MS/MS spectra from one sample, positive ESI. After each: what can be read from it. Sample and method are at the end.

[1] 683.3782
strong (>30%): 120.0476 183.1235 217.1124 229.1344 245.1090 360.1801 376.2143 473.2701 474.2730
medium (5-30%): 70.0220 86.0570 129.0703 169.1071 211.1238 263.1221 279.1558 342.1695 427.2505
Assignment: No annotation. Retention time: 3.6 min.

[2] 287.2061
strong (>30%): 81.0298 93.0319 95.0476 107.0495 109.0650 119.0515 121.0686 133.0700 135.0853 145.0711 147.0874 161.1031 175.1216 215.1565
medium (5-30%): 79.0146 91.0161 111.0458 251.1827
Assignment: No annotation. Retention time: 4.0 min.

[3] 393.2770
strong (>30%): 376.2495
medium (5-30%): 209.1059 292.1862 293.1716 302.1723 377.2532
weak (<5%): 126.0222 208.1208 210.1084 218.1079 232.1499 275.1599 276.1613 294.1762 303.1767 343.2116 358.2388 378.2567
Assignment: Candidate ion formulas, none certain: C22H37N2O4+ (score 0.34, explains 28%). Mass differences fit NH3 to 376.2495. Retention time: 4.4 min.

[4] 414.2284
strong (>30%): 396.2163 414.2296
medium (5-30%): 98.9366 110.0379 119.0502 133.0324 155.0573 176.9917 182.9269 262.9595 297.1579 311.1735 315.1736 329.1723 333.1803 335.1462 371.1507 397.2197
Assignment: Ion formula probably C24H32NO5+. Retention time: 4.8 min.

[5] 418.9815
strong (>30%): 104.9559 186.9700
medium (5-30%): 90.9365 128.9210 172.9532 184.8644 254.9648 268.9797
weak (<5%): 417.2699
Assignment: Likely inorganic or metal-containing ion. Retention time: 6.4 min.

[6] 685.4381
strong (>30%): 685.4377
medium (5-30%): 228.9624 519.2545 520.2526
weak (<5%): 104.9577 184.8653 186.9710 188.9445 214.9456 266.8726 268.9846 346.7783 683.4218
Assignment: Ion formula C42H63NaO4P+; adduct and structure open. Another ion of the same compound would help confirm this. Retention time: 6.5 min.

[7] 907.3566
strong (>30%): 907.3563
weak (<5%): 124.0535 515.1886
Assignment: Ion formula probably C42H60NaO20+. A better scan would help confirm this. Retention time: 6.6 min.

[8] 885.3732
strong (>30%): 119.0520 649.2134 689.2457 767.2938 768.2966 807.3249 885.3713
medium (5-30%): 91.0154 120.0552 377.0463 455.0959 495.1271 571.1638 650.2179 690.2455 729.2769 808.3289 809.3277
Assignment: Ion formula probably C42H61O20+. Another ion of the same compound would help confirm this. Retention time: 6.6 min.
Fragment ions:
  m/z 885.3713 C42H61O20+ (precursor)
  m/z 807.3249 C36H55O20+ (C6H6 lost)
  m/z 649.2134 C31H37O15+
  m/z 571.1638 C25H31O15+
  m/z 455.0959 C23H19O10+

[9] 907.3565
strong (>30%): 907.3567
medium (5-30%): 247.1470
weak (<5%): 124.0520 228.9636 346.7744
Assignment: Ion formula probably C42H60NaO20+. A better scan would help confirm this. Retention time: 6.7 min.
Fragment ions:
  m/z 907.3567 C42H60NaO20+ (precursor)
  m/z 247.1470 C19H19+
  m/z 124.0520 C7H8O2+•

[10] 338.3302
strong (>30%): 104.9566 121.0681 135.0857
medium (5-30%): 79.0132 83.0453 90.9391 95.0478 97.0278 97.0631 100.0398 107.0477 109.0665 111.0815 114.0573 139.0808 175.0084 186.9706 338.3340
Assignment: Small ions: 100.0398 C4H6NO2+. Retention time: 6.7 min.

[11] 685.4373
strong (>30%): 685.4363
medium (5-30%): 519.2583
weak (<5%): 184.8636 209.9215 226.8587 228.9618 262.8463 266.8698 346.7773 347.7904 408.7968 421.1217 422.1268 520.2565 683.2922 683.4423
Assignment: Ion formula probably C42H63NaO4P+. Another ion of the same compound would help confirm this. Retention time: 6.8 min.

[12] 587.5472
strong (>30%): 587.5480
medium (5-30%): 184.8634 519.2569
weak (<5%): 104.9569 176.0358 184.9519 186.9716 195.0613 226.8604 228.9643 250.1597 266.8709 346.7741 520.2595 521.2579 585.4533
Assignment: Likely inorganic or metal-containing ion. A better scan would help confirm this. Retention time: 6.9 min.

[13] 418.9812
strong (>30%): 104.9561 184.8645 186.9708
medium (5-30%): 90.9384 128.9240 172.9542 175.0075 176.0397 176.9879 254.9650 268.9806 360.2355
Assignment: Likely inorganic or metal-containing ion. Retention time: 7.5 min.

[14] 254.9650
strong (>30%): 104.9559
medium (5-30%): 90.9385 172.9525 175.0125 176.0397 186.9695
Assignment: Likely inorganic or metal-containing ion. Retention time: 7.7 min.

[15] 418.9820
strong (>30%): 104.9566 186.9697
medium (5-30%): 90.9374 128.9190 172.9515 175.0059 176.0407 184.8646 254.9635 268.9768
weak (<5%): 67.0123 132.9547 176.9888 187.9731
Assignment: Likely inorganic or metal-containing ion. Retention time: 7.9 min.

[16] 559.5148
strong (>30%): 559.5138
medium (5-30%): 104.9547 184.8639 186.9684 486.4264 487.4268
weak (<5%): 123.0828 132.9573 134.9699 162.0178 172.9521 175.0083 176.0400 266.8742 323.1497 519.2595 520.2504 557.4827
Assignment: Likely inorganic or metal-containing ion. A better scan would help confirm this. Retention time: 8.0 min.

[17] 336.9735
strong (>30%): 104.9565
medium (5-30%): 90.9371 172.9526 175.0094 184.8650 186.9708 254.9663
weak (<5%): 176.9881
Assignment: Likely inorganic or metal-containing ion. Retention time: 8.2 min.

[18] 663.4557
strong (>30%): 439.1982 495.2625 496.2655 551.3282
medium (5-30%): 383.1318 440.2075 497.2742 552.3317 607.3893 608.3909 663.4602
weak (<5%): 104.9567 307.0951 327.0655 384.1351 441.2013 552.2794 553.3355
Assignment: Ion formula probably C42H64O4P+. This spectrum alone may not be enough to confirm it. Retention time: 8.4 min.

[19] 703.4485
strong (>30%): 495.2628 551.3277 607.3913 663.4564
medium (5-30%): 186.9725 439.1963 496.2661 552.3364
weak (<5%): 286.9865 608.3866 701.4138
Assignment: Ion formula probably C42H65NaO5P+. Retention time: 8.5 min.
Fragment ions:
  m/z 663.4564 C42H64O4P+ (HNaO lost)
  m/z 495.2628 C28H41NaO4P+

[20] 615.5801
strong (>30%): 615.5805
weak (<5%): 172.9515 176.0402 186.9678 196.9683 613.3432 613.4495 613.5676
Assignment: Likely inorganic or metal-containing ion. A better scan would help confirm this. Retention time: 8.8 min.

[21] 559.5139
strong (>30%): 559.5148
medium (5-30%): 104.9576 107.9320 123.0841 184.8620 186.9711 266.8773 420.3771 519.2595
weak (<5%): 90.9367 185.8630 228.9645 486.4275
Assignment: Likely inorganic or metal-containing ion. Retention time: 9.2 min.

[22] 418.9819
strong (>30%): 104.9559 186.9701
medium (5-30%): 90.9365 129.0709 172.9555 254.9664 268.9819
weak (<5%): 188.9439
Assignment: Likely inorganic or metal-containing ion. Retention time: 9.5 min.

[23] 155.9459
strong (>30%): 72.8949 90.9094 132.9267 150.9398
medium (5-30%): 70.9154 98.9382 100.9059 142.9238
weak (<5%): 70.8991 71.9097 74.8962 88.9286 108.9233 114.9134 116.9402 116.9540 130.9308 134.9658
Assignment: Likely inorganic or metal-containing ion. Retention time: 9.6 min.

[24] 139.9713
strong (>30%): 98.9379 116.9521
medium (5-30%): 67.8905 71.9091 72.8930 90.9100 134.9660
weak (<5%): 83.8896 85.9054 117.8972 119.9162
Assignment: Likely inorganic or metal-containing ion. Retention time: 9.7 min.

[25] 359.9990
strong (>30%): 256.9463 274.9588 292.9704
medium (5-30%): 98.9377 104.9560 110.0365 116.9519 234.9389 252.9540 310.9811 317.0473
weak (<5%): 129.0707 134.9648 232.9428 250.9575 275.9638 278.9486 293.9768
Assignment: Likely inorganic or metal-containing ion. Retention time: 9.7 min.

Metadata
Source: Paenibacillus
MS platform: impact HD
Time: 96 h
Medium: Nutrient Broth
Material: bacterial culture extract
Treatment: no additive
Data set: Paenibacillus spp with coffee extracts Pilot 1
Tags: Paenibacillus, Coffee
